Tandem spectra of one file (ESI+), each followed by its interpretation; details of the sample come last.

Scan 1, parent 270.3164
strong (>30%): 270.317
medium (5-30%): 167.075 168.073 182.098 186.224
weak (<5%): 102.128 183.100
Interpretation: Best ion formula, uncertain: C18H40N+. RT = 12.1 min

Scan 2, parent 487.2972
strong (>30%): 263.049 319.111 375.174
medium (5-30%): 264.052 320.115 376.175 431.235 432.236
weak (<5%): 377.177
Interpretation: [M+H]+ of C29H43O4P; best candidate, uncertain: CC(C)(C)c1cc2c(c(C(C)(C)C)c1)OP(=O)(O)Oc1c(cc(C(C)(C)C)cc1C(C)(C)C)C2. Class: Organic phosphoric acids and derivatives. RT = 7.7 min.
Peak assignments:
263.049 C13H12O4P+
319.111 C17H20O4P+
375.174 C21H28O4P+
431.235 C25H36O4P+
Possible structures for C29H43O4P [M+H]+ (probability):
CC(C)(C)c1cc2c(c(C(C)(C)C)c1)OP(=O)(O)Oc1c(cc(C(C)(C)C)cc1C(C)(C)C)C2 (0.53)
CC(C)(C)c1ccc2c(C(C)(C)C)c1Cc1c(C(C)(C)C)ccc(c1C(C)(C)C)OP(=O)(O)O2 (0.04)
COP1(=O)Oc2c(cc(C(C)(C)C)cc2C(C)(C)C)-c2cc(C(C)(C)C)cc(C(C)(C)C)c2O1 (0.04)
CC(C)(C)c1cc2c(c(C(C)(C)C)c1)Cc1c(cc(C(C)(C)C)cc1C(C)(C)C)OP(=O)(O)O2 (0.04)
none of these (0.35)

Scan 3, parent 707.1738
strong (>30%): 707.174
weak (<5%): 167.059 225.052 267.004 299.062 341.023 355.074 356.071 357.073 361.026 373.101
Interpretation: Reads as siloxane background ion. A better scan would help confirm this. RT = 9.6 min

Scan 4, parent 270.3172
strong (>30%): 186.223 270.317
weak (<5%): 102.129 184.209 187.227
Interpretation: The ion is C18H40N+. Class: Organonitrogen compounds. A better scan would help confirm this. RT = 6.2 min.
Peak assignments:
186.223 C12H28N+
270.317 precursor

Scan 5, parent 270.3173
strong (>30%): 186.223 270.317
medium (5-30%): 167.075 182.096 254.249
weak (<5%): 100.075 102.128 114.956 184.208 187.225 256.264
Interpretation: Best ion formula, uncertain: C18H40N+. Class: Organonitrogen compounds. RT = 12.2 min.
Peak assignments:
102.128 C6H16N+
186.223 C12H28N+
270.317 precursor

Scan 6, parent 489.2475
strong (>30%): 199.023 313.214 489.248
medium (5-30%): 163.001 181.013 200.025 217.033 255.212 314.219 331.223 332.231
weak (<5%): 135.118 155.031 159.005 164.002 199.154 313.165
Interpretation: [M+Na]+ of C25H38O8; probably Androsterone glucuronide, CC12CCC3C(CCC4CC(OC5OC(C(=O)O)C(O)C(O)C5O)CCC43C)C1CCC2=O or a near isomer. Class: Steroids and steroid derivatives. RT = 4.8 min.
Peak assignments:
163.001 C6H4NaO4+
181.013 C6H6NaO5+
199.023 C6H8NaO6+
217.033 C6H10NaO7+
255.212 C19H27+
313.214 C19H30NaO2+
489.248 precursor
Possible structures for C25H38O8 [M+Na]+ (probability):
Androsterone glucuronide, CC12CCC3C(CCC4CC(OC5OC(C(=O)O)C(O)C(O)C5O)CCC43C)C1CCC2=O (0.89)
5alpha-dihydrotestosterone 17-O-(beta-glucuronate), CC12CCC(=O)CC1CCC1C2CCC2(C)C(OC3OC(C(=O)O)C(O)C(O)C3O)CCC12 (0.05)
none of these (0.06)

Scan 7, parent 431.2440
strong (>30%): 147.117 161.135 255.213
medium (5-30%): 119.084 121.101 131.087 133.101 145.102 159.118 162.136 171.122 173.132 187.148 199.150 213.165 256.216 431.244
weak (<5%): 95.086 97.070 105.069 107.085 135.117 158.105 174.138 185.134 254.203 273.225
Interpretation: [M+H-2H2O]+ of C25H38O8; probably Androsterone glucuronide, CC12CCC3C(CCC4CC(OC5OC(C(=O)O)C(O)C(O)C5O)CCC43C)C1CCC2=O or a near isomer. Class: Steroids and steroid derivatives. RT = 4.8 min.
Peak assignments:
95.086 C7H11+
107.085 C8H11+
121.101 C9H13+
131.087 C10H11+
133.101 C10H13+
135.117 C10H15+
145.102 C11H13+
147.117 C11H15+
159.118 C12H15+
173.132 C13H17+
185.134 C14H17+
213.165 C16H21+
255.213 C19H27+
431.244 precursor
Possible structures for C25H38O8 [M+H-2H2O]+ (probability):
Androsterone glucuronide, CC12CCC3C(CCC4CC(OC5OC(C(=O)O)C(O)C(O)C5O)CCC43C)C1CCC2=O (0.82)
5alpha-dihydrotestosterone 17-O-(beta-glucuronate), CC12CCC(=O)CC1CCC1C2CCC2(C)C(OC3OC(C(=O)O)C(O)C(O)C3O)CCC12 (0.06)
none of these (0.12)

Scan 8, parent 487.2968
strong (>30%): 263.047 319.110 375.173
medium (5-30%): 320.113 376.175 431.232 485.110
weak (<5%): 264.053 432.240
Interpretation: [M+H]+ of C29H43O4P; best candidate, uncertain: CC(C)(C)c1cc2c(c(C(C)(C)C)c1)OP(=O)(O)Oc1c(cc(C(C)(C)C)cc1C(C)(C)C)C2. Class: Organic phosphoric acids and derivatives. RT = 7.9 min.
Peak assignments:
263.047 C13H12O4P+
319.110 C17H20O4P+
375.173 C21H28O4P+
Possible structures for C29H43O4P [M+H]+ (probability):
CC(C)(C)c1cc2c(c(C(C)(C)C)c1)OP(=O)(O)Oc1c(cc(C(C)(C)C)cc1C(C)(C)C)C2 (0.58)
none of these (0.42)

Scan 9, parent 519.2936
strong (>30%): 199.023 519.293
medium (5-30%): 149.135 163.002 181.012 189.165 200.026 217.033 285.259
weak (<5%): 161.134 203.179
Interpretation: [M+Na]+ of C27H44O8; probably Pregnanediol glucuronide, CC(O)C1CCC2C3CCC4CC(OC5OC(C(=O)O)C(O)C(O)C5O)CCC4(C)C3CCC12C or a near isomer. Class: Steroids and steroid derivatives. RT = 5.1 min.
Peak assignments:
163.002 C6H4NaO4+
181.012 C6H6NaO5+
189.165 C14H21+
199.023 C6H8NaO6+
217.033 C6H10NaO7+
285.259 C21H33+
519.293 precursor
Possible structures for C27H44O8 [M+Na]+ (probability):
Pregnanediol glucuronide, CC(O)C1CCC2C3CCC4CC(OC5OC(C(=O)O)C(O)C(O)C5O)CCC4(C)C3CCC12C (0.72)
none of these (0.28)

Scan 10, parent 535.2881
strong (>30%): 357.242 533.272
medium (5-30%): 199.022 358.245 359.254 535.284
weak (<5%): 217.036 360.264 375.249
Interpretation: Best ion formula, uncertain: C27H44NaO9+. A better scan would help confirm this. RT = 4.6 min

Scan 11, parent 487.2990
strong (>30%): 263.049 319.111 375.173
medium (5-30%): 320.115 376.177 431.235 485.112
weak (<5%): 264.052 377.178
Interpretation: [M+H]+ of C29H43O4P; best candidate, uncertain: CC(C)(C)c1cc2c(c(C(C)(C)C)c1)OP(=O)(O)Oc1c(cc(C(C)(C)C)cc1C(C)(C)C)C2. RT = 7.8 min.
Peak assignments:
263.049 C13H12O4P+
319.111 C17H20O4P+
375.173 C21H28O4P+
431.235 C25H36O4P+
Possible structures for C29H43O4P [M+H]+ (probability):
CC(C)(C)c1cc2c(c(C(C)(C)C)c1)OP(=O)(O)Oc1c(cc(C(C)(C)C)cc1C(C)(C)C)C2 (0.58)
none of these (0.42)

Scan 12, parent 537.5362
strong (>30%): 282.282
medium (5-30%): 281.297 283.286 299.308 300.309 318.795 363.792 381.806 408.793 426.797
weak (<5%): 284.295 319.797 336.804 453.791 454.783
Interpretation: Tentatively N-[2-(hexadecanoylamino)ethyl]hexadecanamide, CCCCCCCCCCCCCCCC(=O)NCCNC(=O)CCCCCCCCCCCCCCC or a related isomer (C34H68N2O2, [M+H]+). Class: Fatty Acyls. RT = 11.4 min.
Peak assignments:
281.297 C18H37N2+
282.282 C18H36NO+
299.308 C18H39N2O+
Possible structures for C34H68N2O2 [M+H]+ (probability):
N-[2-(hexadecanoylamino)ethyl]hexadecanamide, CCCCCCCCCCCCCCCC(=O)NCCNC(=O)CCCCCCCCCCCCCCC (0.65)
none of these (0.35)

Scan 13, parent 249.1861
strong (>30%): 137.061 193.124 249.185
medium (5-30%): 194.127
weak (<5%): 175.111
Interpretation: Likely 3',5'-Bis(tert-butyl)-4'-hydroxyacetophenone, CC(=O)c1cc(C(C)(C)C)c(O)c(C(C)(C)C)c1 (C16H24O2, [M+H]+). RT = 6.6 min.
Peak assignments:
137.061 C8H9O2+
193.124 C12H17O2+
249.185 precursor
Possible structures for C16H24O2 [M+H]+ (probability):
3',5'-Bis(tert-butyl)-4'-hydroxyacetophenone, CC(=O)c1cc(C(C)(C)C)c(O)c(C(C)(C)C)c1 (0.86)
1-(3,5-dibutyl-4-hydroxyphenyl)ethanone, CCCCc1cc(C(C)=O)cc(CCCC)c1O (0.04)
none of these (0.10)

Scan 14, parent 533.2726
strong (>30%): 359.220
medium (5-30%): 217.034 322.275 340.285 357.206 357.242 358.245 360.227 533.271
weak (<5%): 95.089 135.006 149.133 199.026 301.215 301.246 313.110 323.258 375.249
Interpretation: C27H42NaO9+; most likely C27H42O9 as [M+Na]+. No structure assigned. A better scan would help confirm this. RT = 4.5 min.
Peak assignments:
217.034 C6H10NaO7+
357.242 C21H34NaO3+
359.220 C20H32NaO4+
533.271 precursor
Possible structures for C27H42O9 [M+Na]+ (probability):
17alpha-hydroxypregnanolone glucuronide, CC(=O)C1(O)CCC2C3CCC4CC(OC5OC(C(=O)O)C(O)C(O)C5O)CCC4(C)C3CCC21C (0.15)
CC12CCC(O)CC1CCC1C2CCC2(C)C(C(=O)COC3OC(C(=O)O)C(O)C(O)C3O)CCC12 (0.05)
CC12CCC(OC3OC(C(=O)O)C(O)C(O)C3O)CC1CCC1C2CCC2(C)C(C(=O)CO)CCC12 (0.03)
none of these (0.77)

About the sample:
Source: Homo sapiens
Mass spectrometer: maXis
Study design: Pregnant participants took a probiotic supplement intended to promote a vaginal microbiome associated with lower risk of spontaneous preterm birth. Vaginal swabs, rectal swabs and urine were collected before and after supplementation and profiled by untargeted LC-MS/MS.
Material: urine
Method: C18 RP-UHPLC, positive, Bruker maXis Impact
Clinical group: pregnant
Treatment: before probiotic supplement
Study: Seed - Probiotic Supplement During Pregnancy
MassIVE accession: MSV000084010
